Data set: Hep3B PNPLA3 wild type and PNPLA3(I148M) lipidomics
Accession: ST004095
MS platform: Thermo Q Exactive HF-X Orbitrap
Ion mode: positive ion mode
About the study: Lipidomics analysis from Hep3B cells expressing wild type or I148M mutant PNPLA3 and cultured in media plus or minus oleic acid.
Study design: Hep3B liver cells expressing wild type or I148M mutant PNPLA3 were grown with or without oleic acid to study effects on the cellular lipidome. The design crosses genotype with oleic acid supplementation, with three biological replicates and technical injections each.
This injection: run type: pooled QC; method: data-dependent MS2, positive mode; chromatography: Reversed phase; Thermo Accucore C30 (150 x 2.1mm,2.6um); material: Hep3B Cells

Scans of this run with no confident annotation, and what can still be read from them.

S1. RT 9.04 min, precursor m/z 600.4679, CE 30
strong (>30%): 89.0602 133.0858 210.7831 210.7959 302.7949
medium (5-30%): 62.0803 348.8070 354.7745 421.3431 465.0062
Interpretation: Ion formula probably C30H66NO10+. Some main peaks are unassigned, so the spectrum may be mixed.

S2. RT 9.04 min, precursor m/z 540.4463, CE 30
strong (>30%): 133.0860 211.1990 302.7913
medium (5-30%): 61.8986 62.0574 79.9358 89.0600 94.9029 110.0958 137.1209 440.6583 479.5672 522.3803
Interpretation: Unassigned.

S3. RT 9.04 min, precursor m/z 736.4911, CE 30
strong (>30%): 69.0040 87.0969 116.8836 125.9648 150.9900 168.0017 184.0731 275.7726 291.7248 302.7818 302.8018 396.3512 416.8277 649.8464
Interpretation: Ion formula probably C41H71NO8P+. This scan alone may not settle the call. Some main peaks are unassigned, so the spectrum may be mixed.

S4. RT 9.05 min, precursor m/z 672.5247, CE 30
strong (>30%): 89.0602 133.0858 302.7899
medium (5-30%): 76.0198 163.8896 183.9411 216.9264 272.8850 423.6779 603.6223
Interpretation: Ion formula probably C34H74NO11+. Some main peaks are unassigned, so the spectrum may be mixed.

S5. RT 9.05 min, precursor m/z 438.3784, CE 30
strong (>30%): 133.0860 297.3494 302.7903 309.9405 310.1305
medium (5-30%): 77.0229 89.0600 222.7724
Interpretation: Unassigned.

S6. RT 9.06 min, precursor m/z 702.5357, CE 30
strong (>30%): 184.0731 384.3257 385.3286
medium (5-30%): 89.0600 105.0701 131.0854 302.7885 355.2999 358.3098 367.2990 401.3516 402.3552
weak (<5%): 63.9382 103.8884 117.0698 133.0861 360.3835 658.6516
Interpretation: Not annotated. The spectrum may be mixed.

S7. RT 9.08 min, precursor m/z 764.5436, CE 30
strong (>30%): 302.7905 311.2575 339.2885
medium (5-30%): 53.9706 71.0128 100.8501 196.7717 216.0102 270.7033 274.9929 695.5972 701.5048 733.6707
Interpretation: Ion formula probably C40H79NO10P+. This scan alone may not settle the call.

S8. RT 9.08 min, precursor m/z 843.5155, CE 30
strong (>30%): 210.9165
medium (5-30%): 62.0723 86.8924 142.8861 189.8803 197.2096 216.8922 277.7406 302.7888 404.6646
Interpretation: Ion formula probably C46H77NaO10P+. Another ion of the same compound would help confirm this. Some main peaks are unassigned, so the spectrum may be mixed.

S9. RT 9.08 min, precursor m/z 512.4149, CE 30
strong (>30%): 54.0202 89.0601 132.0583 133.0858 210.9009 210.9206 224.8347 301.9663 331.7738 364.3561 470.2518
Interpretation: Ion formula probably C26H58NO8+. Some main peaks are unassigned, so the spectrum may be mixed.

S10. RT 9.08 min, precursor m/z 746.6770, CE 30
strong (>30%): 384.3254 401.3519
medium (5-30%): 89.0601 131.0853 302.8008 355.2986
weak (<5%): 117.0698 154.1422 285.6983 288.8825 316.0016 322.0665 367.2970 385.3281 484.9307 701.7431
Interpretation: Formula candidates: C44H93NO5P+ (53% of fragment height).

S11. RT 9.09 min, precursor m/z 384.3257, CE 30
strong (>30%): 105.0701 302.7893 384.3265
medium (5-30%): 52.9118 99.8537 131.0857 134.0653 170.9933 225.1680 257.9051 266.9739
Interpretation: Unassigned.

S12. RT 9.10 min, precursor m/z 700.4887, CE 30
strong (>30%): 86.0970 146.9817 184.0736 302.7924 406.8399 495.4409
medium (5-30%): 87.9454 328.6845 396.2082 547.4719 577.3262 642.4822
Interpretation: Ion formula C36H72NNaO8P+; adduct and structure open. Another ion of the same compound would help confirm this.

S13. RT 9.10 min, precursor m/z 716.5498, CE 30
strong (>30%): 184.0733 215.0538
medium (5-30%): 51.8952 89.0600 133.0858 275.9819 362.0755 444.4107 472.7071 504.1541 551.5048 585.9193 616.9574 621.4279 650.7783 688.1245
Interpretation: Unassigned. The spectrum may be mixed.

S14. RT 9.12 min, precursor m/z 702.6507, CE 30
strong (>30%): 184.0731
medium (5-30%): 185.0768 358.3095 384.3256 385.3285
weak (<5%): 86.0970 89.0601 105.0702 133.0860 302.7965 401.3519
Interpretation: Formula candidates: C42H89NO4P+ (48% of fragment height). The spectrum may be mixed.

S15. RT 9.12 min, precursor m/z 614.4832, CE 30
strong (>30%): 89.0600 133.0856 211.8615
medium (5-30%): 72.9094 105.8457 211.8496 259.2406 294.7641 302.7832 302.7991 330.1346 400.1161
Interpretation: Ion formula probably C31H68NO10+. This scan alone may not settle the call. Some main peaks are unassigned, so the spectrum may be mixed.

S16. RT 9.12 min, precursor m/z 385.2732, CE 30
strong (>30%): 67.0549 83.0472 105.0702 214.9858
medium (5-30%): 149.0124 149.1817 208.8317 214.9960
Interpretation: Ion formula C25H37O3+; adduct and structure open. This scan alone may not settle the call. Some main peaks are unassigned, so the spectrum may be mixed.

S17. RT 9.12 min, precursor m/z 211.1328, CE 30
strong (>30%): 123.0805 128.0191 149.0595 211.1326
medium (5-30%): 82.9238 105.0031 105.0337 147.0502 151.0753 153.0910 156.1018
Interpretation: Likely formula C12H18O3 ([M+H]+, ion C12H19O3+). Estimated probability 0.80.
Peak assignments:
- m/z 211.1326 C12H19O3+ precursor
- m/z 153.0910 C9H13O2+
- m/z 151.0753 C9H11O2+
- m/z 149.0595 C9H9O2+
- m/z 123.0805 C8H11O+
- m/z 105.0337 C7H5O+

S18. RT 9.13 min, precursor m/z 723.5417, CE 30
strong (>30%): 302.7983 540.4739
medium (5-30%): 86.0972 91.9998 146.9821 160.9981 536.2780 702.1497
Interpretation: Ion formula probably C39H77N2NaO6P+. This scan alone may not settle the call. The spectrum may be mixed.

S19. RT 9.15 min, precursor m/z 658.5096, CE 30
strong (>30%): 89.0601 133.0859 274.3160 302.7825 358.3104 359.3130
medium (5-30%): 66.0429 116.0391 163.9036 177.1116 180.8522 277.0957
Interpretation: Ion formula probably C33H72NO11+. This spectrum alone may not be enough to confirm it.

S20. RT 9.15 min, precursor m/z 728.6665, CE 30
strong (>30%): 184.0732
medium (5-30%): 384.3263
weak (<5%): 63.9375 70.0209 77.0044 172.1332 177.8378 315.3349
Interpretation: Formula candidates: C44H91NO4P+ (62% of fragment height). The spectrum may be mixed.

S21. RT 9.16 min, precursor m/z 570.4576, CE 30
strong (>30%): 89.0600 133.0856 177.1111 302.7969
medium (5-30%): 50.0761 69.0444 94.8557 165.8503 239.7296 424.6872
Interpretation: Ion formula probably C29H64NO9+. This spectrum alone may not be enough to confirm it. Some main peaks are unassigned, so the spectrum may be mixed.

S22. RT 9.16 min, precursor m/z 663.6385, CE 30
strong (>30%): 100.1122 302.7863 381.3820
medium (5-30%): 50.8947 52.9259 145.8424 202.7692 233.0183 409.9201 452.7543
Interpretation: Likely inorganic or metal-containing ion. Estimated probability 0.65.

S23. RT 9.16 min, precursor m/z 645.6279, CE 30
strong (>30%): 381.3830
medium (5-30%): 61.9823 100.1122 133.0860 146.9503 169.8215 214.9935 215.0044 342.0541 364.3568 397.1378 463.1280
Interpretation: Ion formula probably C42H81N2O2+.

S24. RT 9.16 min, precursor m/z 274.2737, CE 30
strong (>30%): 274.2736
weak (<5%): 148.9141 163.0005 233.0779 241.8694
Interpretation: Ion formula probably C16H36NO2+. This scan alone may not settle the call.

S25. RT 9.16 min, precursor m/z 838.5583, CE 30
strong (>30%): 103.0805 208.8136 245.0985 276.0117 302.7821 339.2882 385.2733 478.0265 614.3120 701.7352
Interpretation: Ion formula probably C46H81NO10P+. Some main peaks are unassigned, so the spectrum may be mixed.
